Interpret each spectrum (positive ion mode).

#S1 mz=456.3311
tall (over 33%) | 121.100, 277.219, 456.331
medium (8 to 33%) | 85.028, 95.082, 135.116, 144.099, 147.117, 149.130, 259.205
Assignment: Small ions: 135.116 C10H15+, 85.028 C4H5O2+. RT 5.4 min.

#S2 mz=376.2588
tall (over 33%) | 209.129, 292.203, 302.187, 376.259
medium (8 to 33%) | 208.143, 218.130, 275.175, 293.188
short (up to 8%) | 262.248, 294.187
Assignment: [M+H]+ of C21H33N3O3, probably CC(C)(C)C(=O)Nc1cc(NC(=O)C(C)(C)C)cc(NC(=O)C(C)(C)C)c1. RT 5.5 min.
Peaks:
  208.143 = C11H18N3O+
  218.130 = C14H18O2+•
  275.175 = C16H23N2O2+ (*c1cc(NC(=O)C(C)(C)C)cc(NC(=O)C(C)(C)C)c1)
  292.203 = C18H28O3+•
  302.187 = C19H26O3+•
  376.259 = C21H34N3O3+ precursor
Possible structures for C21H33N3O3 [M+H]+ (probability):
  CC(C)(C)C(=O)Nc1cc(NC(=O)C(C)(C)C)cc(NC(=O)C(C)(C)C)c1 70%
  none of these 30%

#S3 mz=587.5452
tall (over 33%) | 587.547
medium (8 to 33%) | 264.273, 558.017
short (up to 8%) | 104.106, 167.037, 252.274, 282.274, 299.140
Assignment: Composition C36H72N2NaO2+; not identified further. Another ion of the same compound would help confirm this. RT 9.3 min.

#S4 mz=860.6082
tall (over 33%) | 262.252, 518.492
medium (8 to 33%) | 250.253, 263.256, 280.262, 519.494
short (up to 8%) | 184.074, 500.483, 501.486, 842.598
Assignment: Tentatively the lipid Hex2Cer 34:2;O2 (C46H85NO13, [M+H]+). RT 8.9 min.
Peaks:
  184.074 = C12H10NO+
  250.253 = C17H32N+
  262.252 = C18H32N+
  280.262 = C18H34NO+
  518.492 = C34H64NO2+
  842.598 = C46H84NO12+ loss of H2O

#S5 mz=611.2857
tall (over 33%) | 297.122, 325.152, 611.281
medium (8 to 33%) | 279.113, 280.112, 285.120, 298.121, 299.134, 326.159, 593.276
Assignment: Tentative composition C35H39N4O6+. RT 6.0 min.
Peaks:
  279.113 = C17H15N2O2+
  280.112 = C21H14N+
  297.122 = C17H17N2O3+
  298.121 = C21H16NO+
  299.134 = C12H19N4O5+
  325.152 = C19H21N2O3+
  326.159 = C16H24NO6+
  593.276 = C35H37N4O5+ loss of H2O
  611.281 = C35H39N4O6+ precursor
Possible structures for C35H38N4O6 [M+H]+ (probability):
  C=CC1=C(C)C(C=c2[nH]c(=Cc3[nH]c(C=C4NC(=O)C(C)=C4C=C)c(C)c3CCC(=O)OCC)c(CCC(=O)O)c2C)=NC1=O (in silico) 7%
  C=CC1=C(C)C(O)=NC1=Cc1[nH]c(C=C2N=C(C=C3N=C(O)C(C=C)=C3C)C(C)=C2CCC(=O)OC)c(CCC(=O)OC)c1C 6%
  C=CC1=C(C)C(=Cc2[nH]c(C=c3[nH]c(=CC4=NC(=O)C(C)=C4C=C)c(C)c3CCC(=O)O)c(CCC(=O)OCC)c2C)NC1=O (in silico) 3%
  none of these 84%

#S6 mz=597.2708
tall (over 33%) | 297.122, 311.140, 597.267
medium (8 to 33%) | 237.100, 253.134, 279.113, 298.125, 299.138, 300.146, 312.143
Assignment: Ion C34H37N4O6+, likely [M+H]+ of C34H36N4O6; structure open. Likely class: Tetrapyrroles and derivatives. RT 5.6 min.
Peaks:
  253.134 = C16H17N2O+
  279.113 = C17H15N2O2+
  297.122 = C17H17N2O3+
  299.138 = C17H19N2O3+
  311.140 = C21H17N3+•
  597.267 = C34H37N4O6+ precursor
Possible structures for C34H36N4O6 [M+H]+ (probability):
  C=CC1=C(C)C(C=c2[nH]c(=Cc3[nH]c(C=C4NC(=O)C(C)=C4C=C)c(C)c3CCC(=O)O)c(CCC(=O)OC)c2C)=NC1=O (in silico) 5%
  C=CC1=C(C)C(C=c2[nH]c(=Cc3[nH]c(C=C4NC(=O)C(C)=C4C=C)c(C)c3CCC(=O)OC)c(CCC(=O)O)c2C)=NC1=O (in silico) 5%
  none of these 90%

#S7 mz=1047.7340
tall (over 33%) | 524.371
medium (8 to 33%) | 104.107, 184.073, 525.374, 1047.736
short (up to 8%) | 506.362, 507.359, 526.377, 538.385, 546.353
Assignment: Composition C52H109N2O14P2+; not identified further. Some main peaks are unassigned, so the spectrum may be mixed. RT 7.2 min.

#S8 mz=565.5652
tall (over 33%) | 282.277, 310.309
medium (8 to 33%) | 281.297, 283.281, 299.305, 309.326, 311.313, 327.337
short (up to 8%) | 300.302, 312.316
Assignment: Likely N-[2-(hexadecanoylamino)ethyl]octadecanamide, CCCCCCCCCCCCCCCCCC(=O)NCCNC(=O)CCCCCCCCCCCCCCC or a close isomer (C36H72N2O2, [M+H]+). RT 9.3 min.
Peaks:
  282.277 = C18H36NO+
  299.305 = C18H39N2O+
  309.326 = C20H41N2+
  310.309 = C20H40NO+
  327.337 = C20H43N2O+
Possible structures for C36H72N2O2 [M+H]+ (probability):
  N-[2-(hexadecanoylamino)ethyl]octadecanamide, CCCCCCCCCCCCCCCCCC(=O)NCCNC(=O)CCCCCCCCCCCCCCC 73%
  none of these 27%

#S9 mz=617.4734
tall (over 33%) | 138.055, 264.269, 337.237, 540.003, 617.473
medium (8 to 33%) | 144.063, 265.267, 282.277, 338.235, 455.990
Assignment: Tentative composition C36H66NaO6+. This scan alone may not settle the call. Some main peaks are unassigned, so the spectrum may be mixed. RT 8.9 min.

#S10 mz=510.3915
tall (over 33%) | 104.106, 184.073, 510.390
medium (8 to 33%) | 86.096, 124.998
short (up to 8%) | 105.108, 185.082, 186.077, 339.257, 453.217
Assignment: Ion C26H57NO6P+, likely [M+H]+ of C26H56NO6P; structure open. This scan alone may not settle the call. RT 7.6 min.
Peaks:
  86.096 = C5H12N+
  104.106 = C5H14NO+
  184.073 = C5H15NO4P+
  510.390 = C26H57NO6P+ precursor

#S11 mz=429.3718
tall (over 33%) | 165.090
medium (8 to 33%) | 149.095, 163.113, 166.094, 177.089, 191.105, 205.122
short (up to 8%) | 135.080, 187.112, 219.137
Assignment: Tentative composition C29H49O2+. RT 9.8 min.
Peaks:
  135.080 = C9H11O+
  149.095 = C10H13O+
  165.090 = C10H13O2+
  177.089 = C11H13O2+
  191.105 = C12H15O2+
  205.122 = C13H17O2+
  219.137 = C14H19O2+
Possible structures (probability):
  Cc1c(C)c2c(c(C)c1O)C=CC(C)(CCCC(C)CCCC(C)CCCC(C)C)O2 as [M+H]+ 30%
  Tocopherylquinone, CC1=C(C)C(=O)C(CCC(C)(O)CCCC(C)CCCC(C)CCCC(C)C)=C(C)C1=O as [M+H-H2O]+ 7%
  none of these 63%

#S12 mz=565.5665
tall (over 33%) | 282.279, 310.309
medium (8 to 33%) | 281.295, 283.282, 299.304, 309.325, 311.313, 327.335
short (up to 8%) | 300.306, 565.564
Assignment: Likely N-[2-(hexadecanoylamino)ethyl]octadecanamide, CCCCCCCCCCCCCCCCCC(=O)NCCNC(=O)CCCCCCCCCCCCCCC or a close isomer (C36H72N2O2, [M+H]+). RT 9.4 min.
Peaks:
  281.295 = C18H37N2+
  282.279 = C18H36NO+
  299.304 = C18H39N2O+
  309.325 = C20H41N2+
  310.309 = C20H40NO+
  327.335 = C20H43N2O+
  565.564 = C36H73N2O2+ precursor
Possible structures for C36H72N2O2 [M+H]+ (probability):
  N-[2-(hexadecanoylamino)ethyl]octadecanamide, CCCCCCCCCCCCCCCCCC(=O)NCCNC(=O)CCCCCCCCCCCCCCC 73%
  none of these 27%

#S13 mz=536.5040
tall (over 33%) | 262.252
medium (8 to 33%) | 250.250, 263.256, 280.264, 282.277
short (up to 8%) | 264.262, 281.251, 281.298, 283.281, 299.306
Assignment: Ion C34H66NO3+, likely [M+H]+ of C34H65NO3; structure open. This scan alone may not settle the call. RT 10.0 min.
Peaks:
  262.252 = C18H32N+
  282.277 = C18H36NO+

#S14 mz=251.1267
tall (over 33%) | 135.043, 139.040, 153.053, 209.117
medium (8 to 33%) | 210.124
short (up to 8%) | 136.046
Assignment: Ion C14H19O4+, likely [M+H]+ of C14H18O4; structure open. RT 5.4 min.
Peaks:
  135.043 = C8H7O2+
  153.053 = C8H9O3+ loss of C6H10O
  209.117 = C12H17O3+ loss of C2H2O
  210.124 = C12H18O3+•

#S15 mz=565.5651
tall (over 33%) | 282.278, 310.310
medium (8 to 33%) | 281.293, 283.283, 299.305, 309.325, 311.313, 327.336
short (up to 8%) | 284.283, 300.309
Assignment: Likely N-[2-(hexadecanoylamino)ethyl]octadecanamide, CCCCCCCCCCCCCCCCCC(=O)NCCNC(=O)CCCCCCCCCCCCCCC or a close isomer (C36H72N2O2, [M+H]+). RT 9.3 min.
Peaks:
  281.293 = C18H37N2+
  282.278 = C18H36NO+
  299.305 = C18H39N2O+
  309.325 = C20H41N2+
  310.310 = C20H40NO+
  327.336 = C20H43N2O+
Possible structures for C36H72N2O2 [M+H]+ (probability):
  N-[2-(hexadecanoylamino)ethyl]octadecanamide, CCCCCCCCCCCCCCCCCC(=O)NCCNC(=O)CCCCCCCCCCCCCCC 73%
  none of these 27%

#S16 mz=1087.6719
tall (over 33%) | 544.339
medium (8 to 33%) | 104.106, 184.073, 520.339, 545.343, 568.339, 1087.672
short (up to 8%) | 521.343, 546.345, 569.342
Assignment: Composition C56H101N2O14P2+; not identified further. Some main peaks are unassigned, so the spectrum may be mixed. RT 6.3 min.

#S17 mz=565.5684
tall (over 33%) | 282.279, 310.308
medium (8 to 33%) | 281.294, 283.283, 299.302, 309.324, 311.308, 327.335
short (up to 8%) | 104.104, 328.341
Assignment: Likely N-[2-(hexadecanoylamino)ethyl]octadecanamide, CCCCCCCCCCCCCCCCCC(=O)NCCNC(=O)CCCCCCCCCCCCCCC or a close isomer (C36H72N2O2, [M+H]+). RT 9.2 min.
Peaks:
  281.294 = C18H37N2+
  282.279 = C18H36NO+
  309.324 = C20H41N2+
  310.308 = C20H40NO+
  327.335 = C20H43N2O+
Possible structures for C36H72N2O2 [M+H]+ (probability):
  N-[2-(hexadecanoylamino)ethyl]octadecanamide, CCCCCCCCCCCCCCCCCC(=O)NCCNC(=O)CCCCCCCCCCCCCCC 73%
  none of these 27%

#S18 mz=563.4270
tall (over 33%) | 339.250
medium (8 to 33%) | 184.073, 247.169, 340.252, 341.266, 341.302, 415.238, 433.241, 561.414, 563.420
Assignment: Ion C32H60NaO6+, likely [M+Na]+ of C32H60O6; structure open. This scan alone may not settle the call. RT 8.4 min.
Peaks:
  247.169 = C16H23O2+
  339.250 = C18H36NaO4+

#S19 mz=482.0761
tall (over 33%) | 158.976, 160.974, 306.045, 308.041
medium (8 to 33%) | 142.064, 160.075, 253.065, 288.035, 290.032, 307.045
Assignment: Neutral losses: C6H8O6 to 306.045. RT 5.4 min.

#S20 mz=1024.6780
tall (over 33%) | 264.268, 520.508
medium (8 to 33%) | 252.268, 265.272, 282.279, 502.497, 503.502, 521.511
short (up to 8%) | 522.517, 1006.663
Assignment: Tentatively iGb3Cer d18:1/16:0, CCCCCCCCCCCCCC=CC(O)C(COC1OC(CO)C(OC2OC(CO)C(O)C(OC3OC(CO)C(O)C(O)C3O)C2O)C(O)C1O)NC(=O)CCCCCCCCCCCCCCC or a related isomer (C52H97NO18, [M+H]+). Some main peaks are unassigned, so the spectrum may be mixed. RT 9.1 min.

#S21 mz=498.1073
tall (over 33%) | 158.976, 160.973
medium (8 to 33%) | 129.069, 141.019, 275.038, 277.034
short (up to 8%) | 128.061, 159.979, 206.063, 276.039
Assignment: Tentative composition C23H26Cl2NO7+. RT 5.5 min.
Peaks:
  129.069 = C10H9+
  158.976 = C7H5Cl2+
  275.038 = C16H13Cl2+
  277.034 = C13H9O7+
Possible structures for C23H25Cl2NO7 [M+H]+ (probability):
  CN(OC1OC(C(=O)O)C(O)C(O)C1O)C1CCC(c2ccc(Cl)c(Cl)c2)c2ccccc21 9%
  CON(C1CCC(c2ccc(Cl)c(Cl)c2)c2ccccc21)C1OC(C(=O)O)C(O)C(O)C1O (in silico) 7%
  none of these 84%

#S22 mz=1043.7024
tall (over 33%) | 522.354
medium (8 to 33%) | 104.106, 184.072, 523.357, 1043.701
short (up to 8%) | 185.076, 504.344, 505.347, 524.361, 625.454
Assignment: Composition C52H105N2O14P2+; not identified further. Some main peaks are unassigned, so the spectrum may be mixed. RT 6.7 min.

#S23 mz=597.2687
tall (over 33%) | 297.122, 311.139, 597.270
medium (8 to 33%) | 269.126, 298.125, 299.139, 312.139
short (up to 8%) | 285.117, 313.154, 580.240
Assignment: Ion C34H37N4O6+, likely [M+H]+ of C34H36N4O6; structure open. RT 5.6 min.
Peaks:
  269.126 = C13H19NO5+•
  285.117 = C11H17N4O5+
  297.122 = C17H17N2O3+
  299.139 = C17H19N2O3+
  311.139 = C18H19N2O3+
  313.154 = C18H21N2O3+
  580.240 = C34H34N3O6+ loss of NH3
  597.270 = C34H37N4O6+ precursor
Possible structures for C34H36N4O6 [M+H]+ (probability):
  C=CC1=C(C)C(C=c2[nH]c(=Cc3[nH]c(C=C4NC(=O)C(C)=C4C=C)c(C)c3CCC(=O)O)c(CCC(=O)OC)c2C)=NC1=O (in silico) 5%
  C=CC1=C(C)C(C=c2[nH]c(=Cc3[nH]c(C=C4NC(=O)C(C)=C4C=C)c(C)c3CCC(=O)OC)c(CCC(=O)O)c2C)=NC1=O (in silico) 5%
  none of these 90%

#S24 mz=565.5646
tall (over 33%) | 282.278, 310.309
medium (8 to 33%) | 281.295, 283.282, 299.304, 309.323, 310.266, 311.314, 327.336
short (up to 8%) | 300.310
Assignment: Likely N-[2-(hexadecanoylamino)ethyl]octadecanamide, CCCCCCCCCCCCCCCCCC(=O)NCCNC(=O)CCCCCCCCCCCCCCC or a close isomer (C36H72N2O2, [M+H]+). RT 9.2 min.
Peaks:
  281.295 = C18H37N2+
  282.278 = C18H36NO+
  299.304 = C18H39N2O+
  310.309 = C20H40NO+
  327.336 = C20H43N2O+
Possible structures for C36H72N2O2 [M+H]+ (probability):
  N-[2-(hexadecanoylamino)ethyl]octadecanamide, CCCCCCCCCCCCCCCCCC(=O)NCCNC(=O)CCCCCCCCCCCCCCC 73%
  none of these 27%

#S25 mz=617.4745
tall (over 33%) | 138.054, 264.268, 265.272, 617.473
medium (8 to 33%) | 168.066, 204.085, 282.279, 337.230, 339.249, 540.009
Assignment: Tentative composition C36H66NaO6+. This scan alone may not settle the call. Some main peaks are unassigned, so the spectrum may be mixed. RT 8.9 min.

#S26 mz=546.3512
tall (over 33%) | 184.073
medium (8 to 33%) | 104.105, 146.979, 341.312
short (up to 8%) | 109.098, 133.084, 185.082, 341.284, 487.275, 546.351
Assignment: Tentatively the lipid LPC 20:3 (C28H52NO7P, [M+H]+). RT 7.2 min.
Peaks:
  184.073 = C5H15NO4P+
  546.351 = C28H53NO7P+ precursor

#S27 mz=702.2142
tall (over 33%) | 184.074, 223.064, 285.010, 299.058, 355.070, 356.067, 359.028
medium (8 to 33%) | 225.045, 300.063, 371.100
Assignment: Likely siloxane background ion. RT 9.3 min.

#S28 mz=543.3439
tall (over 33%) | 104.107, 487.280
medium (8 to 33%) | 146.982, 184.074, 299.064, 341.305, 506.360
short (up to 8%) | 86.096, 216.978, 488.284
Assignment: Neutral losses: C4H8 to 487.280. Small ions: 104.107 C5H14NO+. RT 7.3 min.

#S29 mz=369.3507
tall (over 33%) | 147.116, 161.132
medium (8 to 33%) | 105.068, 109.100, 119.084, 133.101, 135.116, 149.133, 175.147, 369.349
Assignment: Tentatively Cholesterol, CC(C)CCCC(C)C1CCC2C3CC=C4CC(O)CCC4(C)C3CCC12C or a related isomer (C27H46O, [M+H-H2O]+). Likely class: Steroids and steroid derivatives. This scan alone may not settle the call. RT 10.2 min.
Peaks:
  133.101 = C10H13+
  135.116 = C10H15+
  147.116 = C11H15+
  149.133 = C11H17+
  161.132 = C12H17+
  175.147 = C13H19+
  369.349 = C27H45+ precursor
Possible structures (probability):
  5-beta-cholestan-3-beta,6-beta-diol, CC(C)CCCC(C)C1CCC2C3CC(O)C4CC(O)CCC4(C)C3CCC12C as [M+H-2H2O]+ 9%
  Cholesterol, CC(C)CCCC(C)C1CCC2C3CC=C4CC(O)CCC4(C)C3CCC12C as [M+H-H2O]+ 5%
  5beta-cholestane-3alpha,7alpha-diol, CC(C)CCCC(C)C1CCC2C3C(O)CC4CC(O)CCC4(C)C3CCC12C as [M+H-2H2O]+ 5%
  CCCCCCC(C)C1CCC2C3CC=C4CC(O)CCC4(C)C3CCC12C as [M+H-H2O]+ 4%
  none of these 77%

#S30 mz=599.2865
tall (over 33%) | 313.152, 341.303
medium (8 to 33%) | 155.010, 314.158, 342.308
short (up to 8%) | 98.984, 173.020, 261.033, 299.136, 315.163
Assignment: Composition C34H39N4O6+; not identified further. RT 6.9 min.

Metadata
Source: Homo sapiens
MS platform: maXis
Study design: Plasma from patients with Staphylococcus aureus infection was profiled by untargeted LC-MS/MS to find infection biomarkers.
Material: plasma
Title: S aureus infection biomarkers
